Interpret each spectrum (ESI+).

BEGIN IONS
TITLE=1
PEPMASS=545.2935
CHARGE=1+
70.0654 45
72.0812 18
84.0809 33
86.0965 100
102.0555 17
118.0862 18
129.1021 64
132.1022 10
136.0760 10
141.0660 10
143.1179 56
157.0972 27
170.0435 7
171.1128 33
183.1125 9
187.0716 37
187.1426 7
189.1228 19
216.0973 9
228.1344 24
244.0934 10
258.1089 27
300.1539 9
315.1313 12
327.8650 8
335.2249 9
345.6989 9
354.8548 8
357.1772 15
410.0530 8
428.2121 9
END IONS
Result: Ion formula probably C23H41N6O9+. This spectrum alone may not be enough to confirm it. tR 139 s.
Fragment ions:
- 70.0654 C4H8N+
- 72.0812 C4H10N+
- 84.0809 C5H10N+
- 86.0965 C5H12N+
- 102.0555 C4H8NO2+
- 118.0862 C5H12NO2+
- 129.1021 C6H13N2O+
- 132.1022 C6H14NO2+
- 136.0760 C8H10NO+
- 141.0660 C6H9N2O2+
- 143.1179 C7H15N2O+
- 157.0972 C7H13N2O2+
- 171.1128 C8H15N2O2+
- 183.1125 C9H15N2O2+
- 187.0716 C7H11N2O4+
- 189.1228 C8H17N2O3+
- 216.0973 C8H14N3O4+
- 228.1344 C10H18N3O3+
- 244.0934 C9H14N3O5+
- 258.1089 C10H16N3O5+
- 315.1313 C14H21NO7+•
- 357.1772 C15H25N4O6+ (loss of C8H16N2O3)

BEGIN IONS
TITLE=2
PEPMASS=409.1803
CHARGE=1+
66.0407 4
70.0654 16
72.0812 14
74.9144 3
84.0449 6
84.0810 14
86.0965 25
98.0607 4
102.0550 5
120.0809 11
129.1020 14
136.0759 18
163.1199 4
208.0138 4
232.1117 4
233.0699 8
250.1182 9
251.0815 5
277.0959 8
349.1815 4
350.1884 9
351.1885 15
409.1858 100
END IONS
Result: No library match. No formula scored well. Fragments with one fitting formula: 136.0759 C8H10NO+, 129.1020 C6H13N2O+, 120.0809 C8H10N+, 102.0550 C4H8NO2+, 86.0965 C5H12N+, 84.0810 C5H10N+, 84.0449 C4H6NO+, 72.0812 C4H10N+, 70.0654 C4H8N+. tR 142 s.

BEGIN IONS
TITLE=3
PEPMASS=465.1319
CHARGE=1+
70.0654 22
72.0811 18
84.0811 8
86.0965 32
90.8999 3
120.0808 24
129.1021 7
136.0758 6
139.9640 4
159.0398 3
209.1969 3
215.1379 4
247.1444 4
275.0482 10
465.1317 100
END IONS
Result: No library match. Formula candidates: C21H25N2O8S+, score 0.65. If right, neutral C21H24N2O8S, [M+H]+. Assuming C21H25N2O8S+: peaks explained: 275.0482 C13H11N2O3S+, 247.1444 C14H19N2O2+, 159.0398 C5H7N2O4+, 139.9640 CH2NO5S+, 136.0758 C8H10NO+, 129.1021 C6H13N2O+, 120.0808 C8H10N+, 86.0965 C5H12N+, 84.0811 C5H10N+, 72.0811 C4H10N+, 70.0654 C4H8N+. tR 145 s.

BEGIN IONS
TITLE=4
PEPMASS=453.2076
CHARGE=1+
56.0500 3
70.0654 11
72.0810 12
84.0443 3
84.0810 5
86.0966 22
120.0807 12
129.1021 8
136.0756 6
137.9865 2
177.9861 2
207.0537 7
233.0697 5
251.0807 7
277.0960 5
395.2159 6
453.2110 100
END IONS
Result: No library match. No formula scored well. Neutral losses: C12H20O10 to 129.1021. Fragments with one fitting formula: 136.0756 C8H10NO+, 129.1021 C6H13N2O+, 120.0807 C8H10N+, 86.0966 C5H12N+, 84.0810 C5H10N+, 84.0443 C4H6NO+, 72.0810 C4H10N+, 70.0654 C4H8N+, 56.0500 C3H6N+. tR 149 s.

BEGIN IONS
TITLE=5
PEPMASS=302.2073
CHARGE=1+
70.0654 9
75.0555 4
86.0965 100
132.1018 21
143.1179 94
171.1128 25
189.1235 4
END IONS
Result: [M+H]+ of C14H27N3O4; a weak lead is Gly-Leu-Ile, CCC(C)C(NC(=O)C(CC(C)C)NC(=O)CN)C(=O)O or something close to it. tR 149 s.
Fragment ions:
- 70.0654 C4H8N+
- 75.0555 C2H7N2O+
- 86.0965 C5H12N+
- 132.1018 C6H14NO2+ (loss of C8H14N2O2)
- 143.1179 C7H15N2O+ (loss of C7H13NO3)
- 171.1128 C8H15N2O2+ (loss of C6H13NO2)
- 189.1235 C8H17N2O3+ (loss of C6H11NO)
Chance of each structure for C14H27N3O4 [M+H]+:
- Gly-Ile-Ile, CCC(C)C(NC(=O)C(NC(=O)CN)C(C)CC)C(=O)O, p=0.17
- Gly-Leu-Ile, CCC(C)C(NC(=O)C(CC(C)C)NC(=O)CN)C(=O)O, p=0.05
- Gly-Ile-Leu, CCC(C)C(NC(=O)CN)C(=O)NC(CC(C)C)C(=O)O, p=0.04
- other, p=0.74

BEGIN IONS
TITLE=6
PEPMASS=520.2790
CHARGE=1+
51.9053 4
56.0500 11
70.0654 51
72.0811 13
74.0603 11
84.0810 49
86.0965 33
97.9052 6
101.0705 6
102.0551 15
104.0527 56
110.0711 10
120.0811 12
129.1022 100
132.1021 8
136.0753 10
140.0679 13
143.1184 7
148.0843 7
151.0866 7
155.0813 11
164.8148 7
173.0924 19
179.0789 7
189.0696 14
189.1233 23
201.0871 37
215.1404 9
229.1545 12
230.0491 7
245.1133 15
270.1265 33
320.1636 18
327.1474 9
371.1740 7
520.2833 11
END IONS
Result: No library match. No formula scored well. Fragments with one fitting formula: 173.0924 C7H13N2O3+, 155.0813 C7H11N2O2+, 151.0866 C8H11N2O+, 143.1184 C7H15N2O+, 136.0753 C8H10NO+, 132.1021 C6H14NO2+, 129.1022 C6H13N2O+, 120.0811 C8H10N+, 110.0711 C5H8N3+, 102.0551 C4H8NO2+, 101.0705 C4H9N2O+, 86.0965 C5H12N+, 84.0810 C5H10N+, 74.0603 C3H8NO+, 72.0811 C4H10N+, 70.0654 C4H8N+, 56.0500 C3H6N+. tR 150 s.

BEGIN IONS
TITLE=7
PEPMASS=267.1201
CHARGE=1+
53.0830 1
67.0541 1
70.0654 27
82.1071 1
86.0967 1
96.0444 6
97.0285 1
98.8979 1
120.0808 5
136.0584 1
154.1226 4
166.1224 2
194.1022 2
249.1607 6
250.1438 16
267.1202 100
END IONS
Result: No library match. No formula scored well. Fragments with one fitting formula: 120.0808 C8H10N+, 96.0444 C5H6NO+, 70.0654 C4H8N+. tR 151 s.

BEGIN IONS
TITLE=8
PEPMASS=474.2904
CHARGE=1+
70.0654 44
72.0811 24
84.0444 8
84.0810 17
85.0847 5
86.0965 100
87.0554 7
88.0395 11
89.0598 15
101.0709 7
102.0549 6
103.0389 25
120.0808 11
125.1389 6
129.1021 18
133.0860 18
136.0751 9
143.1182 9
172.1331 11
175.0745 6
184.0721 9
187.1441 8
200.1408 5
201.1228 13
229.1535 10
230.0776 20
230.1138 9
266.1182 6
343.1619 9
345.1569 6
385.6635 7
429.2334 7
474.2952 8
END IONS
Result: The ion is C20H44NO11+. This scan alone may not settle the call. tR 151 s.
Fragment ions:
- 89.0598 C4H9O2+
- 103.0389 C4H7O3+
- 133.0860 C6H13O3+
- 172.1331 C9H18NO2+
- 175.0745 C11H11O2+
- 230.0776 C10H14O6+•
- 429.2334 C18H37O11+ (loss of C2H7N)
- 474.2952 C20H44NO11+ precursor

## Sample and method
Organism or sample type: Homo sapiens
Mass spectrometer: Q Exactive
This injection: clinical group: rheumatoid arthritis; time: 14 days after diet start; material: feces; treatment: Rox diet
Data set: Pilot Data - Human Rheumatoid arthritis
Accession: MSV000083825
